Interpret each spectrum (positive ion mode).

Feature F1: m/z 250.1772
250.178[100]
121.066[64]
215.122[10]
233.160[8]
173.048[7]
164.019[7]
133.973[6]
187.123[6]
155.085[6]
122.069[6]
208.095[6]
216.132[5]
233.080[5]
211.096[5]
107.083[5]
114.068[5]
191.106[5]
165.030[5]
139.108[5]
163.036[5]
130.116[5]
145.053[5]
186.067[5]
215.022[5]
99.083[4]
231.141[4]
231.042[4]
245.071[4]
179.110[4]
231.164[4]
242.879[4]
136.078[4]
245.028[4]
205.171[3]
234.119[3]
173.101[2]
Tentative composition C15H24NO2+. This scan alone may not settle the call. It comes off at 3.0 min.
Fragment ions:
250.178: C15H24NO2+ (precursor)
191.106: C12H15O2+
155.085: C12H11+
121.066: C8H9O+

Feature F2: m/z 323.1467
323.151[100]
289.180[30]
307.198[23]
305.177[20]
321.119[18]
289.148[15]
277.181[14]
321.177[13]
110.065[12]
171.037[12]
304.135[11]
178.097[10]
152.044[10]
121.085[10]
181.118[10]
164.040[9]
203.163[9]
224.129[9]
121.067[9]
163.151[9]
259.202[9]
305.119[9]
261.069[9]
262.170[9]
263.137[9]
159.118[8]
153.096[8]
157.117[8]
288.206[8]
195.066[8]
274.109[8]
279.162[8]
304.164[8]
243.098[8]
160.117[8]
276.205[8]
Tentative composition C17H23O6+. The call may need more than this one scan. It comes off at 3.8 min.

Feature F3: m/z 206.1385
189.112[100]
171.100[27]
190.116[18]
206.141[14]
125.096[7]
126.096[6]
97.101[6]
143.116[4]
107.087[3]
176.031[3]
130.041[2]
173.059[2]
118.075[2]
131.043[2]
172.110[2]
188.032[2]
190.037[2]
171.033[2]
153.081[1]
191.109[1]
[M+NH4]+ of C9H16O4, probably Azelaic acid, O=C(O)CCCCCCCC(=O)O. Likely class: Fatty Acyls. It comes off at 3.1 min.
Fragment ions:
206.141: C9H20NO4+ (precursor)
189.112: C9H17O4+
171.100: C9H15O3+
125.096: C8H13O+
97.101: C7H13+
Chance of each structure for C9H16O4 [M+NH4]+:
Azelaic acid, O=C(O)CCCCCCCC(=O)O, p=0.85
something else, p=0.15

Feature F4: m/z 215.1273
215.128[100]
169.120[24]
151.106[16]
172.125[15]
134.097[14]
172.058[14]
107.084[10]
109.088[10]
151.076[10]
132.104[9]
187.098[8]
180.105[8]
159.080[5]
Composition C11H19O4+; not identified further. This scan alone may not settle the call. It comes off at 3.8 min.

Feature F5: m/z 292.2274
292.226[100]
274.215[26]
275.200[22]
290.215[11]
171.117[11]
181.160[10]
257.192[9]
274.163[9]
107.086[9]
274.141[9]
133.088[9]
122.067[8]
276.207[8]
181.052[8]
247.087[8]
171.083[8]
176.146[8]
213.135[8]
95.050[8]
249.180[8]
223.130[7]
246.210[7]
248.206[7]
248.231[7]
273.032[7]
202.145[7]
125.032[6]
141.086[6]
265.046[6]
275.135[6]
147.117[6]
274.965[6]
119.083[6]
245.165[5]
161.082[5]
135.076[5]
Composition C18H30NO2+; not identified further. It comes off at 4.0 min.

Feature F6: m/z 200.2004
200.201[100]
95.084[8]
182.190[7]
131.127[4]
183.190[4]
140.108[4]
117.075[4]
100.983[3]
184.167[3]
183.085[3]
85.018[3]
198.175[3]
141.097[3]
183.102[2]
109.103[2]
Tentative composition C12H26NO+. It comes off at 3.4 min.

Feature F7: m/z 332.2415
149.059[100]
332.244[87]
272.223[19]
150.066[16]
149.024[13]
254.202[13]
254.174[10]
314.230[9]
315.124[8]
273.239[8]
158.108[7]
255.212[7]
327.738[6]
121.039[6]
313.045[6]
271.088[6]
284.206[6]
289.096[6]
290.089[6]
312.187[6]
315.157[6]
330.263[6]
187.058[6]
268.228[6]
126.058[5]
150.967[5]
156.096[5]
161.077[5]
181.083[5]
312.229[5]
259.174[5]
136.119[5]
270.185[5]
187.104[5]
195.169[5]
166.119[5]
C17H34NO5+; most likely C17H33NO5 as [M+H]+. No structure assigned. This scan alone may not settle the call. It comes off at 3.2 min.
Fragment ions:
332.244: C17H34NO5+ (precursor)
314.230: C17H32NO4+
273.239: C16H33O3+
272.223: C15H30NO3+
268.228: C16H30NO2+
254.174: C14H24NO3+
149.059: C9H9O2+

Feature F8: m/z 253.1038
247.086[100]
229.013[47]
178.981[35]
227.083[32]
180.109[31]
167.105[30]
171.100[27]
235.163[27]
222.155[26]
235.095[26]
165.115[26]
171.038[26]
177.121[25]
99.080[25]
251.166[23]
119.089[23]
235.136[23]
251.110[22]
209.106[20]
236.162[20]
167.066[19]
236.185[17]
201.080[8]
Neutral losses: H2O to 235.095, C3H2O3 to 167.105. It comes off at 3.4 min.

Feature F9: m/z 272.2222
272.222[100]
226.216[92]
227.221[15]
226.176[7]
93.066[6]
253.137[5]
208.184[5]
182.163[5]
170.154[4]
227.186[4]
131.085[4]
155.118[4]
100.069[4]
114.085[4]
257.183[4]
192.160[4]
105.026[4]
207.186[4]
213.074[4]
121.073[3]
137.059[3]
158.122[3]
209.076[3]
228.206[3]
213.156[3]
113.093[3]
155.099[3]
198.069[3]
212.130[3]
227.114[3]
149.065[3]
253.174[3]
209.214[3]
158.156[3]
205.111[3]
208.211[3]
C15H30NO3+; most likely C15H29NO3 as [M+H]+. No structure assigned. It comes off at 3.9 min.
Fragment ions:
272.222: C15H30NO3+ (precursor)
226.216: C14H28NO+
170.154: C10H20NO+
131.085: C10H11+

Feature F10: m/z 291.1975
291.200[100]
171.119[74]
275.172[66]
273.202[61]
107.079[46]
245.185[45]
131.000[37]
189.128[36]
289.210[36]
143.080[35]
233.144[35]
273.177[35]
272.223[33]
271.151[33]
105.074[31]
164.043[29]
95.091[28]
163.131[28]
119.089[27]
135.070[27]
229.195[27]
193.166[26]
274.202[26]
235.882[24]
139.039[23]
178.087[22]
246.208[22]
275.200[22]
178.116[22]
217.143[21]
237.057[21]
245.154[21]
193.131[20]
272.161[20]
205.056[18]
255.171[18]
Neutral losses: C2H6O to 245.154. Small ions: 163.131 C8H19O3+. It comes off at 3.9 min.

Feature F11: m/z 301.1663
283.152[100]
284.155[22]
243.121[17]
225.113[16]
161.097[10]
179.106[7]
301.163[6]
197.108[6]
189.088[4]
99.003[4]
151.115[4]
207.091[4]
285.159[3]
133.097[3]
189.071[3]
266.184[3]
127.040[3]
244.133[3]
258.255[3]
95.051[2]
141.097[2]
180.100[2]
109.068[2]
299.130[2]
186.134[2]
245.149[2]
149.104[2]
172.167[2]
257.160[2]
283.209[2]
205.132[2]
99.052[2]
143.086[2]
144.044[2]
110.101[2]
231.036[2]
Formula candidates: C15H25O6+ (56% of fragment height); C16H21N4O2+ (67% of fragment height). The first would be C15H24O6 as [M+H]+. Assuming C15H25O6+: main product ions: 283.152 C15H23O5+, 243.121 C12H19O5+, 225.113 C12H17O4+, 179.106 C11H15O2+, 161.097 C11H13O+. It comes off at 3.8 min.

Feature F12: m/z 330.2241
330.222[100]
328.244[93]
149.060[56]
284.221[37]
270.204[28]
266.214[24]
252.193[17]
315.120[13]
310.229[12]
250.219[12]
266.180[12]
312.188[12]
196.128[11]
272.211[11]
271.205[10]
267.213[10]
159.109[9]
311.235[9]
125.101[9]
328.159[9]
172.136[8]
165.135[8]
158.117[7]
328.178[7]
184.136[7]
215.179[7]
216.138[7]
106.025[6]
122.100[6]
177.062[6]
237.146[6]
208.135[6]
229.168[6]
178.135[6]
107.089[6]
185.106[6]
Neutral losses: CH2O2 to 284.221, C2H4O2 to 270.204. It comes off at 3.3 min.

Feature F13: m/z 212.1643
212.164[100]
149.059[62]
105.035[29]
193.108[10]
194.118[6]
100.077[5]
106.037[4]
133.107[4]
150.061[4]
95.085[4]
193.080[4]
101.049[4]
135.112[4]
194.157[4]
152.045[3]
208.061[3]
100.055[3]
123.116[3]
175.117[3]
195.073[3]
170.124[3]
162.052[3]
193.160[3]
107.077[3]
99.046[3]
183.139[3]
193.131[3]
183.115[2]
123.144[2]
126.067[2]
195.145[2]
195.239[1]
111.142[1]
Tentative composition C12H22NO2+. It comes off at 3.9 min.

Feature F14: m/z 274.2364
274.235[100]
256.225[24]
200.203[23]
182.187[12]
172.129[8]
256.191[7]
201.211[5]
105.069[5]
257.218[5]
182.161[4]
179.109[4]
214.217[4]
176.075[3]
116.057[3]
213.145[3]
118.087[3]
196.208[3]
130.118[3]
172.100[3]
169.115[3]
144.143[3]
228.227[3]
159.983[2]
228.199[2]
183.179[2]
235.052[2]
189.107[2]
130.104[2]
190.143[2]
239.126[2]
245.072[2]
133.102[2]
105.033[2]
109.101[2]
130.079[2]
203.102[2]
Tentative composition C15H32NO3+. It comes off at 3.8 min.
Fragment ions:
274.235: C15H32NO3+ (precursor)
256.225: C15H30NO2+
214.217: C13H28NO+
200.203: C12H26NO+
196.208: C13H26N+
190.143: C9H20NO3+
133.102: C10H13+
118.087: C5H12NO2+
109.101: C8H13+
105.069: C8H9+

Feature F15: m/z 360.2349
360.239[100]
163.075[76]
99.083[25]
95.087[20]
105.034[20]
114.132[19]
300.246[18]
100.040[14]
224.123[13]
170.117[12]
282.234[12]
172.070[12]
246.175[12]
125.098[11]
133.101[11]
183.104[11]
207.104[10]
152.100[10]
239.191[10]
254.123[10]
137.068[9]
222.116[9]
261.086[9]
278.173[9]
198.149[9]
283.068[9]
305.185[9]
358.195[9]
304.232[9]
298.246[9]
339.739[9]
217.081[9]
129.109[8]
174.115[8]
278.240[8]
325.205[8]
Small ions: 125.098 C8H13O+, 100.040 C4H6NO2+, 95.087 C7H11+. It comes off at 3.7 min.

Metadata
Source given for the study: environmental samples
Acquired on: maXis
Study design: Soil swabs were collected near human cadavers placed outdoors at three facilities across four seasons to follow metabolite changes during decomposition. Blank swabs and solvent blanks were included.
Sample: method: reverse phase C18, positive ESI, maXis II; material: soil swab near human cadaver; treatment: cadaver decomposition; setting: semi-arid steppe facility
Data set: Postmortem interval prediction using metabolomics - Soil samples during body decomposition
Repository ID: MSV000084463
